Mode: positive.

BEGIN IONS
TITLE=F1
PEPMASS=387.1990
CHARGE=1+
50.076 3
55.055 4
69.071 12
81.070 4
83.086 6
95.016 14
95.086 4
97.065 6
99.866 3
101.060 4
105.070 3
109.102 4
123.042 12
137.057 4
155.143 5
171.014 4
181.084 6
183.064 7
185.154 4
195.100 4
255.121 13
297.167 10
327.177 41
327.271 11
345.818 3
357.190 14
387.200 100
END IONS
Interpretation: Likely formula C17H32O8 ([M+Na]+, ion C17H32NaO8+). Another ion of the same compound would help confirm this. Confidence 0.90. Eluted at 5.8 min.
Peak assignments: 55.055 = C4H7+; 69.071 = C5H9+; 81.070 = C6H9+; 83.086 = C6H11+; 95.086 = C7H11+; 97.065 = C6H9O+; 101.060 = C5H9O2+; 105.070 = C8H9+; 109.102 = C8H13+; 123.042 = C5H8NaO2+; 137.057 = C6H10NaO2+; 155.143 = C10H19O+; 171.014 = C3H7O8+; 181.084 = C8H14NaO3+; 183.064 = C7H12NaO4+; 185.154 = C11H21O2+; 195.100 = C9H16NaO3+ (C8H16O5 lost); 255.121 = C11H20NaO5+ (C6H12O3 lost); 297.167 = C14H26NaO5+ (C3H6O3 lost); 357.190 = C16H30NaO7+ (CH2O lost); 387.200 = precursor

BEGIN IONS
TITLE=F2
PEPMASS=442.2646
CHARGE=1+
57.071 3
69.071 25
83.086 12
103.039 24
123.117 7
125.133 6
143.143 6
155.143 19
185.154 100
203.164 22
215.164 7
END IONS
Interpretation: Candidate ion formulas, none certain: C19H40NO10+ (84% of fragment height). If right, neutral C19H36O10, [M+NH4]+. Assuming C19H40NO10+: assigned ions: 215.164 C12H23O3+, 203.164 C11H23O3+, 185.154 C11H21O2+, 155.143 C10H19O+, 143.143 C9H19O+, 125.133 C9H17+, 123.117 C9H15+, 103.039 C4H7O3+, 83.086 C6H11+, 69.071 C5H9+. Eluted at 6.0 min.

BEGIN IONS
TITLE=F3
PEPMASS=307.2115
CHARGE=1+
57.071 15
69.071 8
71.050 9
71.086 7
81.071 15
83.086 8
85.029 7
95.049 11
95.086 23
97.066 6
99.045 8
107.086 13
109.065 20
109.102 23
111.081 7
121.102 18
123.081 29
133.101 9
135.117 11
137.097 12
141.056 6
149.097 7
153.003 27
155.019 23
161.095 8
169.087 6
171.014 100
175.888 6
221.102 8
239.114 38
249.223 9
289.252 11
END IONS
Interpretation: By mass alone: 149.097 C10H13O+, 137.097 C9H13O+, 121.102 C9H13+, 109.102 C8H13+, 107.086 C8H11+, 99.045 C5H7O2+, 97.066 C6H9O+, 95.086 C7H11+, 95.049 C6H7O+, 85.029 C4H5O2+, 83.086 C6H11+, 81.071 C6H9+, 71.086 C5H11+, 71.050 C4H7O+, 69.071 C5H9+, 57.071 C4H9+. Eluted at 5.6 min.

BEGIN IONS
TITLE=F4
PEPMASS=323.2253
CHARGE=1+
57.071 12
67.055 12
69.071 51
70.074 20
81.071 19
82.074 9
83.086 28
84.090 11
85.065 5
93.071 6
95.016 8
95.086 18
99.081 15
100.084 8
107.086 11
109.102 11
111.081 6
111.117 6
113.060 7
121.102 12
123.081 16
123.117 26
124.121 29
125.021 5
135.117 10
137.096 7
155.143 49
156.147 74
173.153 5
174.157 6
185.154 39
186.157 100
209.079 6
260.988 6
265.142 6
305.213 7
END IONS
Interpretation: Likely formula C15H28O6 ([M+NH4]+, ion C15H32NO6+). The selected precursor is its M+1 isotope peak. Confidence 0.81. Eluted at 6.0 min.

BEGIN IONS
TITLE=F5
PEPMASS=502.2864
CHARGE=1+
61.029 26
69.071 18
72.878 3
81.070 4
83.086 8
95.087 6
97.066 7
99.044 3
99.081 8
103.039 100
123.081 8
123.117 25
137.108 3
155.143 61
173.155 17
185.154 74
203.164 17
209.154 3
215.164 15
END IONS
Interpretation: Likely formula C21H40O12 ([M+NH4]+, ion C21H44NO12+). Confidence 0.87. Eluted at 5.7 min.
Peak assignments: 61.029 = C2H5O2+; 69.071 = C5H9+; 81.070 = C6H9+; 83.086 = C6H11+; 95.087 = C7H11+; 97.066 = C6H9O+; 99.081 = C6H11O+; 103.039 = C4H7O3+; 123.081 = C8H11O+; 123.117 = C9H15+; 155.143 = C10H19O+; 173.155 = C10H21O2+; 185.154 = C11H21O2+; 203.164 = C11H23O3+; 215.164 = C12H23O3+

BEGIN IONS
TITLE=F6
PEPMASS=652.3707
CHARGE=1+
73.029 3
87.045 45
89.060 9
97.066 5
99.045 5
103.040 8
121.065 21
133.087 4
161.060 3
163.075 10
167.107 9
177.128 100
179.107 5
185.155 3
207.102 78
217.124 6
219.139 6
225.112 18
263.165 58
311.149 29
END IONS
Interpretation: Likely formula C34H50O11 ([M+NH4]+, ion C34H54NO11+). Confidence 0.77. Eluted at 5.8 min.
Peak assignments: 87.045 = C4H7O2+; 89.060 = C4H9O2+; 97.066 = C6H9O+; 99.045 = C5H7O2+; 103.040 = C4H7O3+; 121.065 = C8H9O+; 133.087 = C6H13O3+; 163.075 = C10H11O2+; 167.107 = C10H15O2+; 177.128 = C12H17O+; 179.107 = C11H15O2+; 207.102 = C12H15O3+; 217.124 = C14H17O2+; 219.139 = C14H19O2+; 225.112 = C12H17O4+; 263.165 = C16H23O3+; 311.149 = C16H23O6+

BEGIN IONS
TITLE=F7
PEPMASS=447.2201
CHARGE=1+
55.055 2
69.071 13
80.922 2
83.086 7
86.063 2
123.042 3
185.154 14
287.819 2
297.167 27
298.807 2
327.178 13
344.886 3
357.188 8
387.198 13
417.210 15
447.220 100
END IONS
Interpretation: Neutral losses: CH2O to 417.210. Candidate ion formulas, none certain: C19H36NaO10+ (72% of fragment height). If right, neutral C19H36O10, [M+Na]+. Assuming C19H36NaO10+: main product ions: 417.210 C18H34NaO9+, 357.188 C16H30NaO7+, 327.178 C15H28NaO6+, 297.167 C14H26NaO5+, 185.154 C11H21O2+, 123.042 C5H8NaO2+, 83.086 C6H11+, 69.071 C5H9+, 55.055 C4H7+. Eluted at 6.0 min.

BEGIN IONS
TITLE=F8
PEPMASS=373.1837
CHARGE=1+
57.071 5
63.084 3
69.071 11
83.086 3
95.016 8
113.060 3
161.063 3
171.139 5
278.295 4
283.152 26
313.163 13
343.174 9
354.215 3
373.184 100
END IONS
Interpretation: Tentative composition C16H30NaO8+. Confidence 0.55. Eluted at 5.6 min.
Peak assignments: 57.071 = C4H9+; 69.071 = C5H9+; 83.086 = C6H11+; 113.060 = C6H9O2+; 171.139 = C10H19O2+; 283.152 = C13H24NaO5+ (C3H6O3 lost); 313.163 = C14H26NaO6+ (C2H4O2 lost); 343.174 = C15H28NaO7+ (CH2O lost); 373.184 = precursor

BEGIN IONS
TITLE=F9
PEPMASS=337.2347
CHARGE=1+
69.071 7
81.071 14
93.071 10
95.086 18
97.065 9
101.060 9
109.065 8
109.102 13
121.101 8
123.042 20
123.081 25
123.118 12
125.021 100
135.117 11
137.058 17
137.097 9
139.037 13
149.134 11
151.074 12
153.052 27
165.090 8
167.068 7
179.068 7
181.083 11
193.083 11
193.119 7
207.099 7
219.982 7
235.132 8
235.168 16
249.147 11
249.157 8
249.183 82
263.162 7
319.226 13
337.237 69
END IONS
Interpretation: Neutral losses: H2O to 319.226. By mass alone: 137.097 C9H13O+, 135.117 C10H15+, 123.118 C9H15+, 123.081 C8H11O+, 121.101 C9H13+, 109.102 C8H13+, 109.065 C7H9O+, 101.060 C5H9O2+, 97.065 C6H9O+, 95.086 C7H11+, 93.071 C7H9+, 81.071 C6H9+, 69.071 C5H9+. Candidate ion formulas, none certain: C18H34NaO4+ (89% of fragment height). Eluted at 5.7 min.

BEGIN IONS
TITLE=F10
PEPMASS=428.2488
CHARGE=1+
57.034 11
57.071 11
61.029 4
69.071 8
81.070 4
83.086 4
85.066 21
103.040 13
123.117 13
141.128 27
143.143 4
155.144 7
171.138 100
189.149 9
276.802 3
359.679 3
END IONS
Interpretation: Candidate ion formulas, none certain: C18H38NO10+ (85% of fragment height). If right, neutral C18H34O10, [M+NH4]+. Assuming C18H38NO10+: fragments: 189.149 C10H21O3+, 171.138 C10H19O2+, 155.144 C10H19O+, 143.143 C9H19O+, 141.128 C9H17O+, 123.117 C9H15+, 103.040 C4H7O3+, 85.066 C5H9O+, 83.086 C6H11+, 69.071 C5H9+, 61.029 C2H5O2+, 57.071 C4H9+, 57.034 C3H5O+. Eluted at 5.6 min.

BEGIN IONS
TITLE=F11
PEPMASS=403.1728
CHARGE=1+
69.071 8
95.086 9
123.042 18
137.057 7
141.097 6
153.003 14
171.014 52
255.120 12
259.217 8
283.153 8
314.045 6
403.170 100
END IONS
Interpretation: By mass alone: 95.086 C7H11+, 69.071 C5H9+. Eluted at 6.0 min.

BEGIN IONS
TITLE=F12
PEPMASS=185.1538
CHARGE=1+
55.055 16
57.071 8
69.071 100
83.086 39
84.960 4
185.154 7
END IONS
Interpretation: Likely formula C11H20O2 ([M+H]+, ion C11H21O2+). Confidence 0.88. Eluted at 5.9 min.
Peak assignments: 55.055 = C4H7+ (C7H14O2 lost); 57.071 = C4H9+ (C7H12O2 lost); 69.071 = C5H9+ (C6H12O2 lost); 83.086 = C6H11+ (C5H10O2 lost); 185.154 = precursor
Ranked candidates for C11H20O2 [M+H]+: 6E-Nonenyl acetate, CCC=CCCCCCOC(C)=O (0.05); 3,7-dimethyloct-6-en-1-yl formate, CC(C)=CCCC(C)CCOC=O (0.05); other (0.90)

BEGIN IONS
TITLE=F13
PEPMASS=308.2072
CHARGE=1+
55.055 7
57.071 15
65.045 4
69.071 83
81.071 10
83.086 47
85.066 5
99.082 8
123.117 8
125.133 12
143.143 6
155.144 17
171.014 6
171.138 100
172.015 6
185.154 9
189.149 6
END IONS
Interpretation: Tentative composition C14H30NO6+. Confidence 0.51. Eluted at 5.6 min.
Peak assignments: 55.055 = C4H7+; 57.071 = C4H9+; 69.071 = C5H9+; 81.071 = C6H9+; 83.086 = C6H11+; 85.066 = C5H9O+; 99.082 = C6H11O+; 123.117 = C9H15+ (C5H15NO6 lost); 125.133 = C9H17+ (C5H13NO6 lost); 143.143 = C9H19O+ (C5H11NO5 lost); 155.144 = C10H19O+ (C4H11NO5 lost); 171.138 = C10H19O2+ (C4H11NO4 lost); 185.154 = C11H21O2+ (C3H9NO4 lost); 189.149 = C10H21O3+ (C4H9NO3 lost)

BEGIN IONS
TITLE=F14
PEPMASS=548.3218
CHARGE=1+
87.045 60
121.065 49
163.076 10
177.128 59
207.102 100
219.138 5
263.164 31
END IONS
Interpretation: [M+NH4]+ of C30H42O8, probably Cc1cc(CCC(=O)OCCOCCOCCOC(=O)CCc2cc(C)c(O)c(C(C)(C)C)c2)ccc1O. Likely class: Benzene and substituted derivatives. Confidence 0.72. Eluted at 5.6 min.
Peak assignments: 87.045 = C4H7O2+; 121.065 = C8H9O+ (piece *Cc1ccc(O)c(C)c1); 163.076 = C10H11O2+ (piece *C(=O)CCc1ccc(O)c(C)c1); 177.128 = C12H17O+ (piece *Cc1cc(C)c(O)c(C(C)(C)C)c1); 207.102 = C12H15O3+ (piece *CCOC(=O)CCc1ccc(O)c(C)c1); 263.164 = C16H23O3+ (piece *CCOC(=O)CCc1cc(C)c(O)c(C(C)(C)C)c1)
Ranked candidates for C30H42O8 [M+NH4]+: Cc1cc(CCC(=O)OCCOCCOCCOC(=O)CCc2cc(C)c(O)c(C(C)(C)C)c2)ccc1O (0.72); other (0.28)

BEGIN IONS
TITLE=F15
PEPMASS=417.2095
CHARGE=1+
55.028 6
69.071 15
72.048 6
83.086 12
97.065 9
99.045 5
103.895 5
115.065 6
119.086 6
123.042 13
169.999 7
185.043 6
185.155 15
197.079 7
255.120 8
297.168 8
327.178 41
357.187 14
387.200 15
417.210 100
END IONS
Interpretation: Tentative composition C18H34NaO9+. Confidence 0.70. Eluted at 5.7 min.
Peak assignments: 69.071 = C5H9+; 83.086 = C6H11+; 97.065 = C6H9O+; 99.045 = C5H7O2+; 119.086 = C9H11+; 123.042 = C5H8NaO2+; 185.043 = C6H10NaO5+; 185.155 = C11H21O2+; 197.079 = C8H14NaO4+; 297.168 = C14H26NaO5+ (C4H8O4 lost); 327.178 = C15H28NaO6+ (C3H6O3 lost); 387.200 = C17H32NaO8+ (CH2O lost); 417.210 = precursor

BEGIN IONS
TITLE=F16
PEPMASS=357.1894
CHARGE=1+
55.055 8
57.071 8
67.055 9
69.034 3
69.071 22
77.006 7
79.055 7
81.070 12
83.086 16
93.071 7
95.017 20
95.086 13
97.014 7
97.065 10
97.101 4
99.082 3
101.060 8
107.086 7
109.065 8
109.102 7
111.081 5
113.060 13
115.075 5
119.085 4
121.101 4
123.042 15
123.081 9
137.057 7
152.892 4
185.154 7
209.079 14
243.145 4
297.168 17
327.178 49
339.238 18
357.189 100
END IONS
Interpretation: By mass alone: 123.081 C8H11O+, 121.101 C9H13+, 113.060 C6H9O2+, 111.081 C7H11O+, 109.102 C8H13+, 109.065 C7H9O+, 107.086 C8H11+, 101.060 C5H9O2+, 97.101 C7H13+, 97.065 C6H9O+, 95.086 C7H11+, 93.071 C7H9+, 83.086 C6H11+, 81.070 C6H9+, 79.055 C6H7+, 69.071 C5H9+, 69.034 C4H5O+, 67.055 C5H7+, 55.055 C4H7+. Eluted at 5.7 min.

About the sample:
Study organism: Homo sapiens
Instrument: Q Exactive
Preparation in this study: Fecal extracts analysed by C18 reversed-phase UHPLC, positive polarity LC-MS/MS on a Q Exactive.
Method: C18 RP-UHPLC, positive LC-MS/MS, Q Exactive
Dataset: SEED - Hyperbaric Follow-Up Nov 2020
Tags: human, fecal
